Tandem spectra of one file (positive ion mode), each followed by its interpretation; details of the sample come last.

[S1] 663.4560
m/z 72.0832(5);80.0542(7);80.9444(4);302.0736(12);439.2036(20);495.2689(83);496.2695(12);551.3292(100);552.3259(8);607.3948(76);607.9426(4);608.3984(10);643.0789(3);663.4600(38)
Likely Tris(2,4-di-tert-butylphenyl)phosphate, CC(C)(C)c1ccc(OP(=O)(Oc2ccc(C(C)(C)C)cc2C(C)(C)C)Oc2ccc(C(C)(C)C)cc2C(C)(C)C)c(C(C)(C)C)c1 (C42H63O4P, [M+H]+). Retention 971 s.

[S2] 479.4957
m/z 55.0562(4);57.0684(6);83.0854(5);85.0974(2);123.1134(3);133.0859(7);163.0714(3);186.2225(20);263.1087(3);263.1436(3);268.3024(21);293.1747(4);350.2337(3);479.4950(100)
Tentative composition C31H63N2O+. A better scan would help confirm this. Retention 967 s.

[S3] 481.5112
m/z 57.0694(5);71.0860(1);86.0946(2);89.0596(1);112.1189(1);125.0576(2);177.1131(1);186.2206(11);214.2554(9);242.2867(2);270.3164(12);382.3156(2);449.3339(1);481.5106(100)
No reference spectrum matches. Formula: undetermined. Retention 970 s.

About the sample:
Source: Mus musculus
Mass spectrometer: 6545 Q-TOF LC/MS
Preparation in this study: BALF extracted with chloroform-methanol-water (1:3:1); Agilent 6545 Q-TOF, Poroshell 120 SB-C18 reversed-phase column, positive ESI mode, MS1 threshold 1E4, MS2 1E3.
Latitude and longitude as deposited: 40.00 N, 83.02 W
Extract: chloroform-methanol-water (1:3:1)
Treatment: ARDS, engineered EVs (IL4)
Health: ARDS
Material: bronchoalveolar lavage fluid
Project: Untargeted metabolomics of mice BALF (treatment of ARDS with EVs) (POS mode 1E4 1E3)
MassIVE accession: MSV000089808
